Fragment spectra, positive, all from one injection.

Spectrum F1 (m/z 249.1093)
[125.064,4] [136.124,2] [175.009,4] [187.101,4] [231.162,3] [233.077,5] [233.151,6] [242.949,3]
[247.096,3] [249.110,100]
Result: Best ion formula, uncertain: C12H18NaO4+. Another ion of the same compound would help confirm this. Observed at 3.7 min.

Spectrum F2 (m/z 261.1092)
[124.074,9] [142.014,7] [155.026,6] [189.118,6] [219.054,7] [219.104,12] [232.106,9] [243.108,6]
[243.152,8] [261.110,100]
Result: Best ion formula, uncertain: C13H18NaO4+. Another ion of the same compound would help confirm this. Observed at 3.5 min.

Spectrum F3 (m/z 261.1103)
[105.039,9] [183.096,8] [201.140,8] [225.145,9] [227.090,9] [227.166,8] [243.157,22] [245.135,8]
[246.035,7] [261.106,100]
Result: Best ion formula, uncertain: C13H18NaO4+. Another ion of the same compound would help confirm this. Observed at 3.4 min.

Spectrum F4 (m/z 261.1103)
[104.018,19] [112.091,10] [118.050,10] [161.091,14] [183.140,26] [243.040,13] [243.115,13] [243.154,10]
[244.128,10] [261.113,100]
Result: Best ion formula, uncertain: C13H18NaO4+. Another ion of the same compound would help confirm this. Observed at 3.2 min.

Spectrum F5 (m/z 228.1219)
[105.035,40](C7H5O+ benzoyl) [149.060,100](C9H9O2+) [150.064,4] [160.989,7] [173.136,4] [197.014,6] [211.096,98](C11H15O4+) [212.097,7]
[213.111,3] [215.002,6]
Result: [M+NH4]+ of C11H14O4, probably 2-(2-Hydroxyethoxy)ethyl benzoate, O=C(OCCOCCO)c1ccccc1. Likely class: Benzene and substituted derivatives. Observed at 3.3 min.
Possible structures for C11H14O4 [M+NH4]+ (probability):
2-(2-Hydroxyethoxy)ethyl benzoate, O=C(OCCOCCO)c1ccccc1, p=77%
not listed, p=23%

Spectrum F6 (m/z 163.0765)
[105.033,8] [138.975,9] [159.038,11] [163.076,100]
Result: Best ion formula, uncertain: C10H11O2+. This scan alone may not settle the call. Observed at 3.4 min.

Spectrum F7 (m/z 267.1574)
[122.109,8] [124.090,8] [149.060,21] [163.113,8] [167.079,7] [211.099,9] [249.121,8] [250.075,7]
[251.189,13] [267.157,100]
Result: Best ion formula, uncertain: C15H23O4+. This scan alone may not settle the call. Observed at 3.5 min.

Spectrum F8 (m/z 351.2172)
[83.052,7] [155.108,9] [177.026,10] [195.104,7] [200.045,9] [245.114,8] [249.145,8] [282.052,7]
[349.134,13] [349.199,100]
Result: Best ion formula, uncertain: C18H32NaO5+. This scan alone may not settle the call. Observed at 3.6 min.

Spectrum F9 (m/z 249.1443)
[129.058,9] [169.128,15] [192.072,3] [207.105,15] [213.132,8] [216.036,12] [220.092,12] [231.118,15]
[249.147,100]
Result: Best ion formula, uncertain: C13H22NaO3+. Another ion of the same compound would help confirm this. Observed at 3.6 min.

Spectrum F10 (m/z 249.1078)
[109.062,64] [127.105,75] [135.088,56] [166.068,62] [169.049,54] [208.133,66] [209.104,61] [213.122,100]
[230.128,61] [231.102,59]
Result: Best ion formula, uncertain: C12H18NaO4+. Another ion of the same compound would help confirm this. Observed at 3.7 min.

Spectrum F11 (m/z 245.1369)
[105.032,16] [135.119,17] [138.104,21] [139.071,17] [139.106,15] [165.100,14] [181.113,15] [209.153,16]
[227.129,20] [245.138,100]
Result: Best ion formula, uncertain: C12H21O5+. This scan alone may not settle the call. Observed at 3.2 min.

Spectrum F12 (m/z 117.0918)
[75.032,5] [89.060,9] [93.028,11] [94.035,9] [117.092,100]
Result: Best ion formula, uncertain: C6H13O2+. Observed at 3.4 min.

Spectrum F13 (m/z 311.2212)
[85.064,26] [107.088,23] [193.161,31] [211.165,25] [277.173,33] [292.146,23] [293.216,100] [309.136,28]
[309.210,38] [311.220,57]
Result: Best ion formula, uncertain: C18H31O4+. This scan alone may not settle the call. Much of the strong signal is not assigned to this ion. Observed at 3.7 min.

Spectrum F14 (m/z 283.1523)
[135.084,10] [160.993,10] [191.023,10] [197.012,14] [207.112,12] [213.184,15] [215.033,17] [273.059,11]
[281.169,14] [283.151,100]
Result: No confident formula. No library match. Observed at 3.2 min.

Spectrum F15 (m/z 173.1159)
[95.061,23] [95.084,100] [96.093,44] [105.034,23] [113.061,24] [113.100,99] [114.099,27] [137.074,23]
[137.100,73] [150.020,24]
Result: No confident formula. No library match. Observed at 3.6 min.

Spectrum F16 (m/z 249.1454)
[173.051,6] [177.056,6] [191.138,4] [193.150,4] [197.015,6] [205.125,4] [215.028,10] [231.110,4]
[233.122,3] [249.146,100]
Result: Best ion formula, uncertain: C13H22NaO3+. Another ion of the same compound would help confirm this. Observed at 3.4 min.

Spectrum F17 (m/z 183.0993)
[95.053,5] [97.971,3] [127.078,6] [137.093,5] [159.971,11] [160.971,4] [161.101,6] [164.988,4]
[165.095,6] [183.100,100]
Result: Composition C6H11N6O+; not identified further. This scan alone may not settle the call. Observed at 3.3 min.

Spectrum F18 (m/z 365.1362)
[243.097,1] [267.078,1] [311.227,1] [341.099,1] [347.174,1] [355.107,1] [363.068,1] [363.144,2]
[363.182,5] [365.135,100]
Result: Best ion formula, uncertain: C20H22NaO5+. Another ion of the same compound would help confirm this. Observed at 3.5 min.

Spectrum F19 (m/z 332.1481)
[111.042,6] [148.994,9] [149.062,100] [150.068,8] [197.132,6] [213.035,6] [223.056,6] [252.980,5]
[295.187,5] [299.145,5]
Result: Composition C18H22NO5+; not identified further. This scan alone may not settle the call. Much of the strong signal is not assigned to this ion. Observed at 3.2 min.

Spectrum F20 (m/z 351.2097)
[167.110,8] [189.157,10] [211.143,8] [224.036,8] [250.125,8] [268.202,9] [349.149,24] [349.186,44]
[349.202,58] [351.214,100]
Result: Best ion formula, uncertain: C18H32NaO5+. This scan alone may not settle the call. Observed at 3.6 min.

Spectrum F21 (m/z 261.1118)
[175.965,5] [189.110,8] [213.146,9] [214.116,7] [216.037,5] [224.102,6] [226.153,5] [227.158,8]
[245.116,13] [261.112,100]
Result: Best ion formula, uncertain: C13H18NaO4+. Another ion of the same compound would help confirm this. Observed at 3.4 min.

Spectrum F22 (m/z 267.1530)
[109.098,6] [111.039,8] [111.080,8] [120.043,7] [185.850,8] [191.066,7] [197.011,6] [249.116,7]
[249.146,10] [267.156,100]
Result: Candidate ion formulas, none certain: C10H23N2O6+ 0.19. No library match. Observed at 3.4 min.

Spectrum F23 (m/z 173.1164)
[93.072,12] [95.078,19] [96.081,8] [99.085,7] [101.061,8](C5H9O2+) [109.101,19](C8H13+) [155.070,8] [155.107,100](C9H15O2+)
[156.103,10] [173.116,11](precursor)
Result: Likely formula C9H16O3 ([M+H]+, ion C9H17O3+). This scan alone may not settle the call. Observed at 3.7 min.
Possible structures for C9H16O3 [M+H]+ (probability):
4-oxononanoic acid, CCCCCC(=O)CCC(=O)O, p=18%
6-(2-hydroxybutyl)oxan-2-one, CCC(O)CC1CCCC(=O)O1, p=5%
not listed, p=77%

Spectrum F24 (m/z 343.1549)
[99.083,5] [105.036,17] [163.050,14] [163.076,100](C10H11O2+) [164.081,24] [177.139,6] [199.114,5] [264.999,5]
[265.074,5] [309.193,7]
Result: [M+H]+ of C20H22O5, probably Di(propylene glycol) dibenzoate, CC(COCC(C)OC(=O)c1ccccc1)OC(=O)c1ccccc1. This scan alone may not settle the call. Observed at 3.4 min.
Possible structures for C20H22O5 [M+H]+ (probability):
Di(propylene glycol) dibenzoate, CC(COCC(C)OC(=O)c1ccccc1)OC(=O)c1ccccc1, p=70%
2-(2-benzoyloxypropoxy)propyl benzoate, CC(COC(=O)c1ccccc1)OCC(C)OC(=O)c1ccccc1, p=7%
not listed, p=23%

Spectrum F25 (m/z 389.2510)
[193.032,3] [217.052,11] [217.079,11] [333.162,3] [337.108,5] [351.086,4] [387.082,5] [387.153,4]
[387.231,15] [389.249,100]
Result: No confident formula. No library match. Observed at 3.7 min.

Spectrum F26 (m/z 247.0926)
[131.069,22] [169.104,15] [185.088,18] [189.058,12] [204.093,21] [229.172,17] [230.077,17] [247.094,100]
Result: Best ion formula, uncertain: C12H16NaO4+. Another ion of the same compound would help confirm this. Observed at 3.7 min.

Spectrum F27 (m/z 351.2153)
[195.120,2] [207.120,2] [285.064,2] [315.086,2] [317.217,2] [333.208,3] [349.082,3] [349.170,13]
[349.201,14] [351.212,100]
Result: Best ion formula, uncertain: C18H32NaO5+. This scan alone may not settle the call. Observed at 3.7 min.

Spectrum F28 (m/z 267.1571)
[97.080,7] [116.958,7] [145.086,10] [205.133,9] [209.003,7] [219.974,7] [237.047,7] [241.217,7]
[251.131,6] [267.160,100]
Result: Best ion formula, uncertain: C15H23O4+. This scan alone may not settle the call. Observed at 3.6 min.

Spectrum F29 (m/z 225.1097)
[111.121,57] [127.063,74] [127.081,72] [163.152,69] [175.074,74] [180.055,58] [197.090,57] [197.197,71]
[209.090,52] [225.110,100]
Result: Best ion formula, uncertain: C12H17O4+. This scan alone may not settle the call. Much of the strong signal is not assigned to this ion. Observed at 3.5 min.

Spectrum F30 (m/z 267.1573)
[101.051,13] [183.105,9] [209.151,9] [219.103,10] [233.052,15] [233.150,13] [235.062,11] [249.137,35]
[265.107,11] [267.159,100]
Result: Best ion formula, uncertain: C15H23O4+. This scan alone may not settle the call. Observed at 3.6 min.

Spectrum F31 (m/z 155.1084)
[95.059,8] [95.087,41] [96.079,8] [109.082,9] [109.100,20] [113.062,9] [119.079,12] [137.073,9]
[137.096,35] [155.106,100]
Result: Losses from the precursor: C3H6 to 113.062, C2H4O2 to 95.087. By mass alone: 95.087 C7H11+. No confident formula. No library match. Observed at 3.5 min.

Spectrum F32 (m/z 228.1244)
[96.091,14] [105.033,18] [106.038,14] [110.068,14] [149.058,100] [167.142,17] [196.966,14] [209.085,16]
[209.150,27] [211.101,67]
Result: Best ion formula, uncertain: C11H18NO4+. This scan alone may not settle the call. Observed at 3.4 min.

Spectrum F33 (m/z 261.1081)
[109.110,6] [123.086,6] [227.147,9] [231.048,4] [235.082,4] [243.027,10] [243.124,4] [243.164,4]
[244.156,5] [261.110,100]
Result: Best ion formula, uncertain: C13H18NaO4+. Another ion of the same compound would help confirm this. Observed at 3.4 min.

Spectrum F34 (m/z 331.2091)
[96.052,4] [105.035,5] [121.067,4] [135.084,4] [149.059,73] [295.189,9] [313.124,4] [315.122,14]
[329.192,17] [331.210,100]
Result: Best ion formula, uncertain: C15H32NaO6+. Another ion of the same compound would help confirm this. Observed at 3.3 min.

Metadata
Source given for the study: environmental samples
Mass spectrometer: maXis
Material: soil swab near human cadaver
Treatment: cadaver decomposition
Method: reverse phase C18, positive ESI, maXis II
Setting: temperate forest facility
Dataset: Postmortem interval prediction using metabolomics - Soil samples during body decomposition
